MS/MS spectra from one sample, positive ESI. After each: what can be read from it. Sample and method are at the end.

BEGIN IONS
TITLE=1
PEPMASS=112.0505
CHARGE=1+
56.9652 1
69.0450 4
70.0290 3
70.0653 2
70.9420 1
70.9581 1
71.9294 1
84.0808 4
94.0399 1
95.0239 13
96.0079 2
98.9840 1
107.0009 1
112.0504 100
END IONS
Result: [M+H]+ of C4H5N3O, probably Cytosine, N=c1ccnc(O)[nH]1. Likely class: Diazines. Observed at 0.3 min.
Fragment ions: 69.0450 = C3H5N2+ (HNCO lost); 70.0290 = C3H4NO+ (CH2N2 lost); 94.0399 = C4H4N3+ (H2O lost); 95.0239 = C4H3N2O+ (NH3 lost); 112.0504 = C4H6N3O+ (precursor)
Ranked candidates for C4H5N3O [M+H]+: Cytosine, N=c1ccnc(O)[nH]1: 0.72; Isocytosine, Nc1nc(=O)cc[nH]1: 0.04; none of these: 0.24

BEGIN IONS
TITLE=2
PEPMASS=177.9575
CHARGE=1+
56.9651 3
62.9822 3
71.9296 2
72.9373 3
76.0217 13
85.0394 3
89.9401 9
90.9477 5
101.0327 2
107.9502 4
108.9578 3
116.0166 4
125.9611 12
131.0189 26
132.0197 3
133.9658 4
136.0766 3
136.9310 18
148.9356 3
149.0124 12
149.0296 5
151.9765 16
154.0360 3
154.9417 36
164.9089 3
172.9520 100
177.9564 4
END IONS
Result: Reads as inorganic or metal-containing ion. Observed at 0.3 min.

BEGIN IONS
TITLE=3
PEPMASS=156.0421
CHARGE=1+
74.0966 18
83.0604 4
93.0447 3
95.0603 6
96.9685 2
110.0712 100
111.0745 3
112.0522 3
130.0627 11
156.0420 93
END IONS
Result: Reads as inorganic or metal-containing ion. A better scan would help confirm this. Observed at 0.2 min.

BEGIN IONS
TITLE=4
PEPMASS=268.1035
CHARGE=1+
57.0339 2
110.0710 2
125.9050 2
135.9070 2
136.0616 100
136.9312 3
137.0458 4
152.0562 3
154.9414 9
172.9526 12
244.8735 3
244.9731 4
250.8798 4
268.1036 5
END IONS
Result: [M+H]+ of C10H13N5O4, probably Adenosine, Nc1ncnc2c1ncn2C1OC(CO)C(O)C1O. Likely class: Purine nucleosides. Observed at 0.4 min.
Fragment ions: 136.0616 = C5H6N5+ protonated adenine; 268.1036 = C10H14N5O4+ (precursor)
Ranked candidates for C10H13N5O4 [M+H]+: Adenosine, Nc1ncnc2c1ncn2C1OC(CO)C(O)C1O: 0.88; none of these: 0.12

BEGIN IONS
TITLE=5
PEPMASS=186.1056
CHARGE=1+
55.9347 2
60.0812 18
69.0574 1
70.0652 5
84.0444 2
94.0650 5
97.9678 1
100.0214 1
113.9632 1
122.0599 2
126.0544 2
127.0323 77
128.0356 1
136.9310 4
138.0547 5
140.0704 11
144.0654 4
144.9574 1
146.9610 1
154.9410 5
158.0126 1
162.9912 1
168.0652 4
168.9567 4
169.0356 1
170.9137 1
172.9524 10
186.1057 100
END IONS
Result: Composition C8H16N3S+; not identified further. A better scan would help confirm this. Observed at 0.3 min.
Fragment ions: 60.0812 = C3H10N+ (C5H6N2S lost); 70.0652 = C4H8N+ (C4H8N2S lost); 94.0650 = C6H8N+ (C2H8N2S lost); 127.0323 = C5H7N2S+ (C3H9N lost); 186.1057 = C8H16N3S+ (precursor)
Ranked candidates for C8H16N3S [M]+: C[N+](C)(C)CCc1csc(N)n1 (in silico): 0.06; C[N+](C)(C)CCSc1ncc[nH]1 (in silico): 0.05; none of these: 0.89

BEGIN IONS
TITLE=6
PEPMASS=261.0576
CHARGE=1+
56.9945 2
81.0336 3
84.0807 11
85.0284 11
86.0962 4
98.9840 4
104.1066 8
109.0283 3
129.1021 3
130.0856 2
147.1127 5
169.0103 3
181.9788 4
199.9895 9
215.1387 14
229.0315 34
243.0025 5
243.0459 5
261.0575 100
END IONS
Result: Neutral losses: CH4O to 229.0315. By mass alone: 109.0283 C6H5O2+, 85.0284 C4H5O2+, 81.0336 C5H5O+. No confident formula. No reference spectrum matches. Observed at 0.3 min.

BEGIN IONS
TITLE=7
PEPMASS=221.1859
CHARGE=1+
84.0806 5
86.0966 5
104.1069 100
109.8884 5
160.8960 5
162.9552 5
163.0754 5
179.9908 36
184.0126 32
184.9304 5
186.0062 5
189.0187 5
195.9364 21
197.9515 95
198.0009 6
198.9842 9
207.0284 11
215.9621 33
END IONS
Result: By mass alone: 104.1069 C5H14NO+, 86.0966 C5H12N+. No confident formula. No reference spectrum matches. Observed at 0.3 min.

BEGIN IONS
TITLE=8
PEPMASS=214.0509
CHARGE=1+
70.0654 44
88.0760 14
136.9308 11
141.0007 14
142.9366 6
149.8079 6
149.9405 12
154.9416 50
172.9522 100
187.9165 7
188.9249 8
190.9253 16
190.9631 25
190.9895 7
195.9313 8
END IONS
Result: Reads as inorganic or metal-containing ion. Observed at 0.4 min.

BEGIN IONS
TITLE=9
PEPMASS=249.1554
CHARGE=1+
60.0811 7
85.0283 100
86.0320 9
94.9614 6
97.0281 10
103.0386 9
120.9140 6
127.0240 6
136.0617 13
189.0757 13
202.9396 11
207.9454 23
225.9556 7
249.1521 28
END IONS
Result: By mass alone: 136.0617 C5H6N5+, 97.0281 C5H5O2+, 85.0283 C4H5O2+, 60.0811 C3H10N+. Ranked ion formulas (unconfirmed): C9H21N4O4+ (score 0.12, explains 40%). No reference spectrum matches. Observed at 0.4 min.

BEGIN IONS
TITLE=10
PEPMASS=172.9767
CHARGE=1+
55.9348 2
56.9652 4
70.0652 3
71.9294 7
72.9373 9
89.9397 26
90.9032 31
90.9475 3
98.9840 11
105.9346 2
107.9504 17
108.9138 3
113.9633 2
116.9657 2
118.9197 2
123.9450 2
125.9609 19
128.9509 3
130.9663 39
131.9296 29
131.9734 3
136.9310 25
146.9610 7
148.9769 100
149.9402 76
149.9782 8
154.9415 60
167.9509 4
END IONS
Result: Reads as inorganic or metal-containing ion. Observed at 0.4 min.

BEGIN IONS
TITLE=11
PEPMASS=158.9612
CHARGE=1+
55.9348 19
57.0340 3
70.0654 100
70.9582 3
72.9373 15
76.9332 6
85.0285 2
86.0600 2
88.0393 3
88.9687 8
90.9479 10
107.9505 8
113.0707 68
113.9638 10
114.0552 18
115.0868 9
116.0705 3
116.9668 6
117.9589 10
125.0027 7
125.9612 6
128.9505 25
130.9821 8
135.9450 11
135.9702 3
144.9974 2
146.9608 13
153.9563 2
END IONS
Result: Probably not a sample metabolite as such: iron adduct ion, FeC3H5NO3+. Observed at 0.4 min.

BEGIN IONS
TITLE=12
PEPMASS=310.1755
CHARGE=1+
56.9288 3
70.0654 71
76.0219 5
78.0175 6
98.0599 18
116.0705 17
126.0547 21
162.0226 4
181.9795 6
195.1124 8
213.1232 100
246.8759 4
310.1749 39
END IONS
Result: [M+H]+ of C15H23N3O4; probably Pro-Pro-Pro, O=C(O)C1CCCN1C(=O)C1CCCN1C(=O)C1CCCN1 or a near isomer. Likely class: Polypeptides. Observed at 0.4 min.
Fragment ions: 70.0654 = C4H8N+; 78.0175 = CH4NO3+; 98.0599 = C5H8NO+; 116.0705 = C5H10NO2+ (C10H14N2O2 lost); 126.0547 = C6H8NO2+ (C9H16N2O2 lost); 195.1124 = C10H15N2O2+ (C5H9NO2 lost); 213.1232 = C10H17N2O3+ (C5H7NO lost); 310.1749 = C15H24N3O4+ (precursor)
Ranked candidates for C15H23N3O4 [M+H]+: Pro-Pro-Pro, O=C(O)C1CCCN1C(=O)C1CCCN1C(=O)C1CCCN1: 0.78; none of these: 0.22

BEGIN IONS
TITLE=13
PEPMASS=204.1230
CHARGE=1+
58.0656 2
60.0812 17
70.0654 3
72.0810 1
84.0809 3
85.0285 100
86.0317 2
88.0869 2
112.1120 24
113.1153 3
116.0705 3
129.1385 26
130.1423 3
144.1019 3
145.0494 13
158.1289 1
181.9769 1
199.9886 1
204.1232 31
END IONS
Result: Tentatively Acetylcarnitine, CC(=O)OC(CC(=O)O)C[N+](C)(C)C or a related isomer (C9H18NO4, [M]+). Observed at 0.3 min.
Fragment ions: 60.0812 = C3H10N+ (C6H8O4 lost); 85.0285 = C4H5O2+ (C5H13NO2 lost); 112.1120 = C7H14N+ (C2H4O4 lost); 145.0494 = C6H9O4+ (C3H9N lost); 204.1232 = C9H18NO4+ (precursor)
Ranked candidates for C9H18NO4 [M+H]+: Acetylcarnitine, CC(=O)OC(CC(=O)O)C[N+](C)(C)C: 0.30; none of these: 0.70

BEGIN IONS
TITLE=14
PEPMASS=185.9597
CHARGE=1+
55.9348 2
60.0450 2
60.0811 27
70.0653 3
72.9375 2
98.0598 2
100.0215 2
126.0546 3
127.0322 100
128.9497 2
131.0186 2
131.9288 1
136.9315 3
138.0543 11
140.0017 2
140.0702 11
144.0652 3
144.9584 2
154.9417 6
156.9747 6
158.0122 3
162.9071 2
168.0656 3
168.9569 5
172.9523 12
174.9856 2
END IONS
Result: No confident formula. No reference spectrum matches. Observed at 0.3 min.

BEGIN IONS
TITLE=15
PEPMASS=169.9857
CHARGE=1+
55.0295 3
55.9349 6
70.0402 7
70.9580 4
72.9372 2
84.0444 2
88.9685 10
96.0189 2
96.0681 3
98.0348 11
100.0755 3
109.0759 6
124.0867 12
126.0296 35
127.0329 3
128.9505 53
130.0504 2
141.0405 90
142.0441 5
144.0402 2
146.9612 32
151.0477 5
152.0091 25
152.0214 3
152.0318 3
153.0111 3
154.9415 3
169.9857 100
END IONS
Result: Reads as inorganic or metal-containing ion. A better scan would help confirm this. Observed at 0.3 min.

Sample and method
Source: Mus musculus
Acquired on: Q Exactive
Preparation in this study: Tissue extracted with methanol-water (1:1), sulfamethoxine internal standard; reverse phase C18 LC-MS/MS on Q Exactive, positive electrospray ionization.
Run details: extract: methanol-water (1:1); method: C18 reverse phase, positive ESI, Q Exactive; sex: female; material: vagina
Project: ABX 3D Mouse Plates 17-21
Accession: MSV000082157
